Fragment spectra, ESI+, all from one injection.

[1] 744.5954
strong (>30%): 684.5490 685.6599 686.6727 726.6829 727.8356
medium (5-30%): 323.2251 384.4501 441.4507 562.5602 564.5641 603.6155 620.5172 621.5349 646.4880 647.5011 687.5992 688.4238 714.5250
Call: Tentative composition C42H82NO9+. This scan alone may not settle the call. Some main peaks are unassigned, so the spectrum may be mixed. Retention time: 46.9 min.

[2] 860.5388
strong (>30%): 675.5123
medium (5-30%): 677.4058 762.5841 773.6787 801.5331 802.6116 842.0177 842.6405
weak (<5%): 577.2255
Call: Ion C48H79NO10P+, likely [M+H]+ of C48H78NO10P; structure open. Likely class: Glycerophospholipids. This scan alone may not settle the call. Confidence 0.91. Retention time: 46.5 min.

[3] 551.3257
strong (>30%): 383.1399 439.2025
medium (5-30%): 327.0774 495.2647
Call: [M+H]+ of C34H47O4P; best candidate, uncertain: bis(2,4-ditert-butylphenyl) phenyl phosphate, CC(C)(C)c1ccc(OP(=O)(Oc2ccccc2)Oc2ccc(C(C)(C)C)cc2C(C)(C)C)c(C(C)(C)C)c1. Confidence 0.55. Retention time: 45.5 min.
Possible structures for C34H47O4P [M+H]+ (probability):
- bis(2,4-ditert-butylphenyl) phenyl phosphate, CC(C)(C)c1ccc(OP(=O)(Oc2ccccc2)Oc2ccc(C(C)(C)C)cc2C(C)(C)C)c(C(C)(C)C)c1: 0.55
- something else: 0.45
Peaks:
- m/z 495.2647 C30H40O4P+ (C4H8 lost)
- m/z 439.2025 C26H32O4P+
- m/z 383.1399 C22H24O4P+
- m/z 327.0774 C18H16O4P+

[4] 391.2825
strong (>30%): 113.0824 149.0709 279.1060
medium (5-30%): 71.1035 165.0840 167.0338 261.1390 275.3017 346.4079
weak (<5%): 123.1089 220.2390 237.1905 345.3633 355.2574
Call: Tentative composition C24H39O4+. Some main peaks are unassigned, so the spectrum may be mixed. Retention time: 45.8 min.

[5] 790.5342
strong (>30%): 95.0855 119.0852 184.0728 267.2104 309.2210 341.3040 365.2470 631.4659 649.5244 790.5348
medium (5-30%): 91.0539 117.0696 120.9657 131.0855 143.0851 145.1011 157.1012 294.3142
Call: Tentative composition C45H77NO8P+. Confidence 0.86. Retention time: 46.3 min.
Peaks:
- m/z 790.5348 C45H77NO8P+ (precursor)
- m/z 631.4659 C35H68O7P+
- m/z 365.2470 C25H33O2+
- m/z 341.3040 C21H41O3+
- m/z 309.2210 C22H29O+
- m/z 294.3142 C20H40N+
- m/z 267.2104 C20H27+
- m/z 184.0728 C5H15NO4P+
- m/z 157.1012 C12H13+
- m/z 145.1011 C11H13+
- m/z 143.0851 C11H11+
- m/z 131.0855 C10H11+
- m/z 119.0852 C9H11+
- m/z 117.0696 C9H9+
- m/z 95.0855 C7H11+
- m/z 91.0539 C7H7+

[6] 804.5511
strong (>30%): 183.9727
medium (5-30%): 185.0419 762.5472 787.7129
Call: Tentative composition C46H79NO8P+. This scan alone may not settle the call. Some main peaks are unassigned, so the spectrum may be mixed. Retention time: 46.8 min.

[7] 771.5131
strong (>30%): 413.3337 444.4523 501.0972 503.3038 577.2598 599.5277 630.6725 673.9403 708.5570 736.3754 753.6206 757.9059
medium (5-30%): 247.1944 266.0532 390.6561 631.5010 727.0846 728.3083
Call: Tentative composition C42H76O10P+. This scan alone may not settle the call. Retention time: 46.0 min.

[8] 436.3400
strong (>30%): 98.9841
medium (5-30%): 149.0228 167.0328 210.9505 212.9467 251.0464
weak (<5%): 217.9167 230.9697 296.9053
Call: Tentative composition C26H46NO4+. Some main peaks are unassigned, so the spectrum may be mixed. Retention time: 46.2 min.

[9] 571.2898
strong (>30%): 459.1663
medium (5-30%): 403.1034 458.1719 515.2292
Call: [M+Na]+ of C27H50O7P2; best candidate, uncertain: Belfosdil, CCCCOP(=O)(CC(CCOc1ccccc1)CP(=O)(OCCCC)OCCCC)OCCCC. Likely class: Organic phosphonic acids and derivatives. Confidence 0.57. Retention time: 47.0 min.
Possible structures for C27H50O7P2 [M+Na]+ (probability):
- Belfosdil, CCCCOP(=O)(CC(CCOc1ccccc1)CP(=O)(OCCCC)OCCCC)OCCCC: 0.57
- something else: 0.43
Peaks:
- m/z 515.2292 C23H42NaO7P2+ (C4H8 lost)
- m/z 459.1663 C19H34NaO7P2+
- m/z 403.1034 C15H26NaO7P2+

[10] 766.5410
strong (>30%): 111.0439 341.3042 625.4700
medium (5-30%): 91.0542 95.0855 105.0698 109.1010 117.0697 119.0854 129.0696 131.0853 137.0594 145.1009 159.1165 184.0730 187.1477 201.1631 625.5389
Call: Small ions: 159.1165 C12H15+, 145.1009 C11H13+, 131.0853 C10H11+, 129.0696 C10H9+, 119.0854 C9H11+, 117.0697 C9H9+, 111.0439 C6H7O2+, 109.1010 C8H13+, 105.0698 C8H9+, 95.0855 C7H11+, 91.0542 C7H7+. Retention time: 46.4 min.

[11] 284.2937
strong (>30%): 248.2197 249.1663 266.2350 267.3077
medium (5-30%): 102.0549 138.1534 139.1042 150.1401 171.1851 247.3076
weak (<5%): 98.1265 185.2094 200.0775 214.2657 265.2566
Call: Tentative composition C18H38NO+. Retention time: 46.1 min.

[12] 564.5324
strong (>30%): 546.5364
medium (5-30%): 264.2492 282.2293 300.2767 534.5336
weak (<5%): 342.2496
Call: Tentative composition C36H70NO3+. Some main peaks are unassigned, so the spectrum may be mixed. Retention time: 47.1 min.

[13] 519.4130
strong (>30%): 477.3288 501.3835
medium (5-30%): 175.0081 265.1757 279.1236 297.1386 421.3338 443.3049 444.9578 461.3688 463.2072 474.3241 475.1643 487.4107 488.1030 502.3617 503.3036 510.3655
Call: Tentative composition C31H55N2O4+. This scan alone may not settle the call. Retention time: 46.4 min.

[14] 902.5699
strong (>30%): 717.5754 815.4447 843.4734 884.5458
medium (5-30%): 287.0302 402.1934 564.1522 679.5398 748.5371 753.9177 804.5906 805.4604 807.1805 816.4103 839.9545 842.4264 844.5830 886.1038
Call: Tentative composition C47H85NO13P+. This scan alone may not settle the call. Retention time: 47.0 min.

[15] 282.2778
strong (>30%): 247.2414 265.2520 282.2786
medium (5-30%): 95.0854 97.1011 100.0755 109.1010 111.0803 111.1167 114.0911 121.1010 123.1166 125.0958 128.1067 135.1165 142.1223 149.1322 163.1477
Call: A weak lead: FA 18:1 amide, C18H35NO, [M+H]+. Confidence 0.50. Retention time: 45.7 min.
Peaks:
- m/z 282.2786 C18H36NO+ (precursor)
- m/z 265.2520 C18H33O+ (NH3 lost)
- m/z 247.2414 C18H31+ (H2O + NH3 lost)
- m/z 149.1322 C11H17+
- m/z 142.1223 C8H16NO+
- m/z 135.1165 C10H15+
- m/z 128.1067 C7H14NO+
- m/z 125.0958 C8H13O+
- m/z 123.1166 C9H15+
- m/z 121.1010 C9H13+
- m/z 114.0911 C6H12NO+
- m/z 111.1167 C8H15+
- m/z 111.0803 C7H11O+
- m/z 109.1010 C8H13+
- m/z 100.0755 C5H10NO+
- m/z 97.1011 C7H13+
- m/z 95.0854 C7H11+

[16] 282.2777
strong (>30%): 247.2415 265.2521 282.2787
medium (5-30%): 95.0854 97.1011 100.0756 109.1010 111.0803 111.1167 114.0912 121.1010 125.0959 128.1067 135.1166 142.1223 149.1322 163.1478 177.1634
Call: A weak lead: FA 18:1 amide, C18H35NO, [M+H]+. Confidence 0.53. Retention time: 46.8 min.
Peaks:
- m/z 282.2787 C18H36NO+ (precursor)
- m/z 265.2521 C18H33O+ (NH3 lost)
- m/z 247.2415 C18H31+ (H2O + NH3 lost)
- m/z 149.1322 C11H17+
- m/z 142.1223 C8H16NO+
- m/z 135.1166 C10H15+
- m/z 128.1067 C7H14NO+
- m/z 125.0959 C8H13O+
- m/z 121.1010 C9H13+
- m/z 114.0912 C6H12NO+
- m/z 111.1167 C8H15+
- m/z 111.0803 C7H11O+
- m/z 109.1010 C8H13+
- m/z 100.0756 C5H10NO+
- m/z 97.1011 C7H13+
- m/z 95.0854 C7H11+

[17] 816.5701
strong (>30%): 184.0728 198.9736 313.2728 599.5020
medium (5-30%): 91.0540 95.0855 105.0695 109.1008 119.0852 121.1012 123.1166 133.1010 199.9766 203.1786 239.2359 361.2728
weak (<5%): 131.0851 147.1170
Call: A weak lead: PS 38:2, C44H82NO10P, [M+H]+. This scan alone may not settle the call. Confidence 0.64. Retention time: 46.0 min.
Peaks:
- m/z 599.5020 C39H67O4+
- m/z 361.2728 C23H37O3+
- m/z 313.2728 C19H37O3+
- m/z 239.2359 C16H31O+
- m/z 203.1786 C15H23+
- m/z 184.0728 C5H15NO4P+
- m/z 147.1170 C11H15+
- m/z 133.1010 C10H13+
- m/z 131.0851 C10H11+
- m/z 123.1166 C9H15+
- m/z 121.1012 C9H13+
- m/z 119.0852 C9H11+
- m/z 109.1008 C8H13+
- m/z 105.0695 C8H9+
- m/z 95.0855 C7H11+
- m/z 91.0540 C7H7+

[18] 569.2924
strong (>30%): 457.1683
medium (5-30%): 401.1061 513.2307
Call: Neutral losses: C4H8 to 513.2307. Formula candidates: C29H45O11+ 0.77. If right, neutral C29H44O11, [M+H]+. If C29H45O11+: peaks explained: 513.2307 C25H37O11+, 457.1683 C21H29O11+, 401.1061 C17H21O11+. Retention time: 47.0 min.

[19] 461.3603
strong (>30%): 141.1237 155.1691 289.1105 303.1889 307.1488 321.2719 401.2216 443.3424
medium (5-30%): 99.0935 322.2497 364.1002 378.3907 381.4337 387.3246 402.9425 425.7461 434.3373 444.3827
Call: Composition C29H49O4+; not identified further. This scan alone may not settle the call. Some main peaks are unassigned, so the spectrum may be mixed. Retention time: 46.2 min.

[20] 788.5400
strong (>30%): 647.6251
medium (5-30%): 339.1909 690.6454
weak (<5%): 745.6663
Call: Tentative composition C42H79NO10P+. Some main peaks are unassigned, so the spectrum may be mixed. Retention time: 45.8 min.

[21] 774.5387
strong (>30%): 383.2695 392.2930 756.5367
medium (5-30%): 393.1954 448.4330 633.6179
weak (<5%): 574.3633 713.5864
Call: A weak lead: PE O-40:7;O, C45H78NO8P, [M+H-H2O]+. This scan alone may not settle the call. Confidence 0.68. Retention time: 46.8 min.
Peaks:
- m/z 574.3633 C33H53NO5P+
- m/z 383.2695 C22H40O3P+

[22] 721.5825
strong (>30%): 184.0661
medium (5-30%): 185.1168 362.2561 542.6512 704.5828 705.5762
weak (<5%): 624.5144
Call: Tentative composition C39H82N2O7P+. This scan alone may not settle the call. Retention time: 47.0 min.

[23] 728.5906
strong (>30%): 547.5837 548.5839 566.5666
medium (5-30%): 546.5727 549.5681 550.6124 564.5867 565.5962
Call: Tentative composition C42H80NO8+. What was isolated is the M+2 isotope of that ion. Retention time: 47.1 min.

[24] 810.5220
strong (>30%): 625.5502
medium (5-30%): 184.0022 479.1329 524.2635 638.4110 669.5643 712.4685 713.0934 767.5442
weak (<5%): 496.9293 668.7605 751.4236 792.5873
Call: A weak lead: PS 36:2, C42H78NO10P, [M+Na]+. Confidence 0.56. Retention time: 46.1 min.
Peaks:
- m/z 625.5502 C40H74NaO3+

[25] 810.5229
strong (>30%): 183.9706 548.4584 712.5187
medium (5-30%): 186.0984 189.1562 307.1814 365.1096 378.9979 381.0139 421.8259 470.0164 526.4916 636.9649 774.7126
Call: Tentative composition C44H77NO10P+. This scan alone may not settle the call. Retention time: 47.1 min.

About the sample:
Species: Mus musculus
Mass spectrometer: LTQ Orbitrap Velos
Time: 6 days
Method: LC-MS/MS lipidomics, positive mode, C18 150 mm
Extract: MPLEx chloroform/methanol, lipid phase
Material: brain cortex
Treatment: West Nile virus E218A mutant
Strain: C57BL/6J
Data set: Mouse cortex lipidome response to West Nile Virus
